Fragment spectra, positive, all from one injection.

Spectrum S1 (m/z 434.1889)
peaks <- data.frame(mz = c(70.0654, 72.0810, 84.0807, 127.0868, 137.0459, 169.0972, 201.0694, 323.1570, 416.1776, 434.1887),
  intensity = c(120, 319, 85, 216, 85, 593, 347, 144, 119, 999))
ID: C17H32N5O4S2+; most likely C17H31N5O4S2 as [M+H]+. No structure assigned. Class: Carboxylic acids and derivatives. Confidence 0.86. tR 0.4 min.

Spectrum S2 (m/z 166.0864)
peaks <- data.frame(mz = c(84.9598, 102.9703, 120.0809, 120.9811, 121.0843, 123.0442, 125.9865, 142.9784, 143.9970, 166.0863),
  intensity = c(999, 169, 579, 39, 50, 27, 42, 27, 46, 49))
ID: Likely Phenylalanine, NC(Cc1ccccc1)C(=O)O (C9H11NO2, [M+H]+). Some main peaks are unassigned, so the spectrum may be mixed. tR 0.7 min.

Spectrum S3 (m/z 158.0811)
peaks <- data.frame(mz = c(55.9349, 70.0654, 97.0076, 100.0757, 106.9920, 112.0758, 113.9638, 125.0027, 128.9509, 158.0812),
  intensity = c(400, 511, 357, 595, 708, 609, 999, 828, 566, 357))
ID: C7H12NO3+; most likely C7H11NO3 as [M+H]+. No structure assigned. Some main peaks are unassigned, so the spectrum may be mixed. tR 0.6 min.

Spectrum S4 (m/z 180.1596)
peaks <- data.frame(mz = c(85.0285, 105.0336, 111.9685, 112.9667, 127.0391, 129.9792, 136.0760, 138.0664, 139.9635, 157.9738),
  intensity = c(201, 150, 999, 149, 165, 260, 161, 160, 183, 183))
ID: Likely inorganic or metal-containing ion. This scan alone may not settle the call. Confidence 0.78. tR 0.7 min.

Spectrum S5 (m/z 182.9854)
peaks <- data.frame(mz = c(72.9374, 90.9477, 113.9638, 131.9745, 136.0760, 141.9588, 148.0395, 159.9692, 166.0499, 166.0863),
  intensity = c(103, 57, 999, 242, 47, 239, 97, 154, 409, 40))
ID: Likely inorganic or metal-containing ion. Confidence 0.80. tR 0.5 min.

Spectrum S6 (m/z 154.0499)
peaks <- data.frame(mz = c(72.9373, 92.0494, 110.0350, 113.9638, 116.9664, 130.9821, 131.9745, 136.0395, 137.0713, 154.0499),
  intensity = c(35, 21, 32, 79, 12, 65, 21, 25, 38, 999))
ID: C7H8NO3+; most likely C7H7NO3 as [M+H]+. No structure assigned. tR 0.4 min.

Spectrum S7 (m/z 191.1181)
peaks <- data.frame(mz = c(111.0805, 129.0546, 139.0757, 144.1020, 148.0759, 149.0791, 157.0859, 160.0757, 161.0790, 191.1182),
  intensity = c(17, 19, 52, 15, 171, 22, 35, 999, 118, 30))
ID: Likely N-Methylserotonin, CNCCc1c[nH]c2ccc(O)cc12 (C11H14N2O, [M+H]+). Class: Indoles and derivatives. Confidence 0.77. tR 0.5 min.
Candidates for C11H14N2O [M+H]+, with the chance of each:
  N-Methylserotonin, CNCCc1c[nH]c2ccc(O)cc12 0.77
  other 0.23

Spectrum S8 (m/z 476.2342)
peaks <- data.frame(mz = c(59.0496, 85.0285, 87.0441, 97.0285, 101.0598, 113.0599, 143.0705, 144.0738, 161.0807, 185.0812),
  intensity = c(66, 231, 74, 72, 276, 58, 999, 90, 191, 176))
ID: C18H38NO13+; most likely C18H34O13 as [M+NH4]+. No structure assigned. Confidence 0.81. tR 0.5 min.

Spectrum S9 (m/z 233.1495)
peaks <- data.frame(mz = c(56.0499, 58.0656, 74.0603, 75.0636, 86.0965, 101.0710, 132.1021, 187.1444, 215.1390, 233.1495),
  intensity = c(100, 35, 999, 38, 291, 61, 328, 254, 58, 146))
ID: C10H21N2O4+; most likely C10H20N2O4 as [M+H]+. No structure assigned. Class: Carboxylic acids and derivatives. Confidence 0.99. tR 0.5 min.
Candidates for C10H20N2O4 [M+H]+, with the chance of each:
  Threonylleucine, CC(C)CC(NC(=O)C(N)C(C)O)C(=O)O 0.30
  Thr-Ile, CCC(C)C(NC(=O)C(N)C(C)O)C(=O)O 0.10
  other 0.60

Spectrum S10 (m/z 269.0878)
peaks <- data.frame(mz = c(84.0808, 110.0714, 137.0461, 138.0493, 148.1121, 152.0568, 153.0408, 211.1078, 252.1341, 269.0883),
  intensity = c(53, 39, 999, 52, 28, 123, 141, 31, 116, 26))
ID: Tentatively Inosine, O=c1nc[nH]c2c1ncn2C1OC(CO)C(O)C1O (C10H12N4O5, [M+H]+). Class: Purine nucleosides. Confidence 0.67. tR 0.4 min.
Candidates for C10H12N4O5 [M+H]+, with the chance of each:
  Inosine, O=c1nc[nH]c2c1ncn2C1OC(CO)C(O)C1O 0.67
  Allopurinol riboside, OCC1OC(n2ncc3c(O)ncnc32)C(O)C1O 0.04
  other 0.29

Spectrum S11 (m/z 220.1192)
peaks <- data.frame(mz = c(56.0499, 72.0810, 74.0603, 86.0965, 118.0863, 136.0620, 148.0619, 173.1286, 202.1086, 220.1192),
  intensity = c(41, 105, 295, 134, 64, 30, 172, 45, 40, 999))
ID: Tentative composition C10H14N5O+. Confidence 0.81. tR 0.3 min.

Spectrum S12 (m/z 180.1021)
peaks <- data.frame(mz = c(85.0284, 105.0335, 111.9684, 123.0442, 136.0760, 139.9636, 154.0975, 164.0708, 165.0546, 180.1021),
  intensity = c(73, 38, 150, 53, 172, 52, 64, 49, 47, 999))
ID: By mass alone: 136.0760 C8H10NO+, 123.0442 C7H7O2+, 85.0284 C4H5O2+. tR 0.4 min.

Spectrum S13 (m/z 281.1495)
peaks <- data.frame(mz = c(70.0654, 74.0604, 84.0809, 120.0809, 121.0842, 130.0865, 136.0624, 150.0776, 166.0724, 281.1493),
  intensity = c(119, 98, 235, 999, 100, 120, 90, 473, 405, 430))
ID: C14H21N2O4+; most likely C14H20N2O4 as [M+H]+. No structure assigned. Class: Carboxylic acids and derivatives. This scan alone may not settle the call. Confidence 0.87. tR 0.5 min.
Candidates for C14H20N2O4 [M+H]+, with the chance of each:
  Val-Tyr, CC(C)C(N)C(=O)NC(Cc1ccc(O)cc1)C(=O)O 0.17
  Tyrosyl-Valine, CC(C)C(NC(=O)C(N)Cc1ccc(O)cc1)C(=O)O 0.09
  other 0.74

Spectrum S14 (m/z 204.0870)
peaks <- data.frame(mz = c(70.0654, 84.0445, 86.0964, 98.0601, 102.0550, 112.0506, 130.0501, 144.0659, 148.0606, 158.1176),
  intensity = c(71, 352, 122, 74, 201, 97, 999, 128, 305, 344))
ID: Tentatively 2-(propanoylamino)pentanedioic acid, CCC(=O)NC(CCC(=O)O)C(=O)O or a related isomer (C8H13NO5, [M+H]+). Class: Carboxylic acids and derivatives. Confidence 0.58. tR 0.5 min.
Candidates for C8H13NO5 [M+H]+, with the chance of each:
  2-(propanoylamino)pentanedioic acid, CCC(=O)NC(CCC(=O)O)C(=O)O 0.42
  other 0.58

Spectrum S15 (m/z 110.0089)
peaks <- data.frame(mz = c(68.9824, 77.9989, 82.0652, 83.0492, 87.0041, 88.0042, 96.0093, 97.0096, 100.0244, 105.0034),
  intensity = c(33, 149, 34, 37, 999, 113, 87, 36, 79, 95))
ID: Probably not a sample metabolite as such: magnesium adduct ion, MgC3H4NO2+. Confidence 0.94. tR 0.5 min.

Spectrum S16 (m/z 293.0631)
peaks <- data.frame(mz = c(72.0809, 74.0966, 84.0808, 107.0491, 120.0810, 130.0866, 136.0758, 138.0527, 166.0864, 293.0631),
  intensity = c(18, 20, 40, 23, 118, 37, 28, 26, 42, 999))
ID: By mass alone: 130.0866 C6H12NO2+, 107.0491 C7H7O+, 84.0808 C5H10N+. tR 0.6 min.

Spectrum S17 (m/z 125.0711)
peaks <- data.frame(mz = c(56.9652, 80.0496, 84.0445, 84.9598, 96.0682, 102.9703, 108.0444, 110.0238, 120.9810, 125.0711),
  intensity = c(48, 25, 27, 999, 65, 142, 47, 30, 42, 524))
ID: The ion is C6H9N2O+. This scan alone may not settle the call. Some main peaks are unassigned, so the spectrum may be mixed. tR 0.6 min.

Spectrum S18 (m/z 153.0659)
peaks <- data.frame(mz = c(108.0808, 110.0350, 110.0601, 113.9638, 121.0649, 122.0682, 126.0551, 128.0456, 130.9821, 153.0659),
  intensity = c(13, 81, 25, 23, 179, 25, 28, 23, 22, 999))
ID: The ion is C7H9N2O2+. tR 0.4 min.

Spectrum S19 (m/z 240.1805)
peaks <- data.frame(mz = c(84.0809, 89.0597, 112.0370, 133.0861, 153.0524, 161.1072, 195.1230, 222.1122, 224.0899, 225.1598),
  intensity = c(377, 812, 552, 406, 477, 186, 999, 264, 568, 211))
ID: The ion is C10H26NO5+. This scan alone may not settle the call. tR 0.6 min.

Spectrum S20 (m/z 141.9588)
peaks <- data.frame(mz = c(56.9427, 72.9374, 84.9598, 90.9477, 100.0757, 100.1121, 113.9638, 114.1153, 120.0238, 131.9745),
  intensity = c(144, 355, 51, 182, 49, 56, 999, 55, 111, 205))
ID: Likely inorganic or metal-containing ion. Confidence 0.80. tR 0.6 min.

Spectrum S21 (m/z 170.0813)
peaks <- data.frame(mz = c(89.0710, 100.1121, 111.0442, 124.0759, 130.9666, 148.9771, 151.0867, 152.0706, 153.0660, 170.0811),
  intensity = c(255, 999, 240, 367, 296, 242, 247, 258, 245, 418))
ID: Tentative composition C8H12NO3+. tR 0.5 min.

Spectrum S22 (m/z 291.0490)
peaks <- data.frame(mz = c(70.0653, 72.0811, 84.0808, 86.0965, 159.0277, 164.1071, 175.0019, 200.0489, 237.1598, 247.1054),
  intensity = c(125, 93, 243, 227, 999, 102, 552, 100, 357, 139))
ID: Tentatively Deoxyinosine, O=c1[nH]cnc2c1ncn2C1CC(O)C(CO)O1 or a related isomer (C10H12N4O4, [M+K]+). This ion alone may not settle the call. Confidence 0.53. tR 0.4 min.

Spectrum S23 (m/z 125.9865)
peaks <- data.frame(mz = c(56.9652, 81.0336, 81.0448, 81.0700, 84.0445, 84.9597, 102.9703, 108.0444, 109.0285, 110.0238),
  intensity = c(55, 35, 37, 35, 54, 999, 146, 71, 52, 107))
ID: Probably not a sample metabolite as such: calcium adduct ion, CaC3H4NO2+. Confidence 0.65. tR 0.5 min.

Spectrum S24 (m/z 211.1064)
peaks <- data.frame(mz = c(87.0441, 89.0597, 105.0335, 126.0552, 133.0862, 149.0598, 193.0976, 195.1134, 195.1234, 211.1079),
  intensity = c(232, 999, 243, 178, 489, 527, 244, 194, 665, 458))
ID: By mass alone: 133.0862 C6H13O3+, 89.0597 C4H9O2+, 87.0441 C4H7O2+. tR 0.6 min.

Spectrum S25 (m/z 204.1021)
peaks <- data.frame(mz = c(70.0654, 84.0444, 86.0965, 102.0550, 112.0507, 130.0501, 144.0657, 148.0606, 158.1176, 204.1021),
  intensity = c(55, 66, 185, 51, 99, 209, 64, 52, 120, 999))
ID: Tentative composition C12H14NO2+. This scan alone may not settle the call. tR 0.4 min.

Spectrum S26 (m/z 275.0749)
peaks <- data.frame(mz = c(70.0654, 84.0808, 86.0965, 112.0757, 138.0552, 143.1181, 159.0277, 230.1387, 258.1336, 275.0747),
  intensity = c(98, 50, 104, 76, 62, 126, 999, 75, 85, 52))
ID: Likely Deoxyinosine, O=c1[nH]cnc2c1ncn2C1CC(O)C(CO)O1 (C10H12N4O4, [M+Na]+). Class: Purine nucleosides. Confidence 0.73. tR 0.4 min.
Candidates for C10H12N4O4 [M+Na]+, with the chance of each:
  Deoxyinosine, O=c1[nH]cnc2c1ncn2C1CC(O)C(CO)O1 0.73
  other 0.27

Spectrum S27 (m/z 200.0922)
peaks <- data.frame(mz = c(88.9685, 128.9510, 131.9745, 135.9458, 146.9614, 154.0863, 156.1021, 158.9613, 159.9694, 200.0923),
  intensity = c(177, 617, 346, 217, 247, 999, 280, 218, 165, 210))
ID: Tentative composition C9H14NO4+. This scan alone may not settle the call. tR 0.7 min.

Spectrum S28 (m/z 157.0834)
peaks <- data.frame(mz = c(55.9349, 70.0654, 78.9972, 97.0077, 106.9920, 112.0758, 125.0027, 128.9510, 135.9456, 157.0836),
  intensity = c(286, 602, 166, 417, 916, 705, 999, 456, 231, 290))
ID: By mass alone: 112.0758 C6H10NO+. tR 0.6 min.

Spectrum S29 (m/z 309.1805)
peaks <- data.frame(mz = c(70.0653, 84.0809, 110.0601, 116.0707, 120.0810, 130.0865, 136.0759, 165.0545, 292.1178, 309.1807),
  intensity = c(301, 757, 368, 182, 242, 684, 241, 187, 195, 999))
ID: Tentative composition C16H25N2O4+. Confidence 0.81. tR 0.6 min.

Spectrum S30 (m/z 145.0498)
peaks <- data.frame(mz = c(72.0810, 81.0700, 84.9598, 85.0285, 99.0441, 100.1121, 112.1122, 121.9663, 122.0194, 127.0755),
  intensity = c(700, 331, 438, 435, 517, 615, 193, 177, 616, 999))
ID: Tentative composition C6H9O4+. Some main peaks are unassigned, so the spectrum may be mixed. tR 0.6 min.

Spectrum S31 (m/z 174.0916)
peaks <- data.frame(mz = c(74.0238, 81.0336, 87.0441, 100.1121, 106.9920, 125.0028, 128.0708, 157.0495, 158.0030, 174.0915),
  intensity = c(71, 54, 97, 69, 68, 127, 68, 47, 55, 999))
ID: Tentative composition C11H12NO+. This scan alone may not settle the call. tR 0.6 min.

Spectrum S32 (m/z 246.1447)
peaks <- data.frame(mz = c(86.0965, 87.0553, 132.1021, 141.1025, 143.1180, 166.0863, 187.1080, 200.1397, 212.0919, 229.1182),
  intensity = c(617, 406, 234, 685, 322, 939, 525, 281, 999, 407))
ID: C10H20N3O4+; most likely C10H19N3O4 as [M+H]+. No structure assigned. Class: Carboxylic acids and derivatives. Confidence 0.97. tR 0.5 min.
Candidates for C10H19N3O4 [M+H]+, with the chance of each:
  Asparaginyl-Isoleucine, CCC(C)C(NC(=O)C(N)CC(N)=O)C(=O)O 0.18
  Asn-Leu, CC(C)CC(NC(=O)C(N)CC(N)=O)C(=O)O 0.04
  other 0.78

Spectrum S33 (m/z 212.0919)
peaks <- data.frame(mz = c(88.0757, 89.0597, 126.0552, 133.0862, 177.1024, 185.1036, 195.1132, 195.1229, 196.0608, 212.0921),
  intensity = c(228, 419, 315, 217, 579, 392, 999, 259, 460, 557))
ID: Tentative composition C10H14NO4+. tR 0.5 min.

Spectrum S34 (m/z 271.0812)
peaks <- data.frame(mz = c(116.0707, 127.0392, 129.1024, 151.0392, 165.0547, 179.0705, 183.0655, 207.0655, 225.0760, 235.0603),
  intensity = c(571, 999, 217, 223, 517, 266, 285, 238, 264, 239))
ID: Neutral losses: 2 H2O to 235.0603, CH2O2 to 225.0760, CH2O2 + H2O to 207.0655. By mass alone: 127.0392 C6H7O3+, 116.0707 C5H10NO2+. tR 0.6 min.
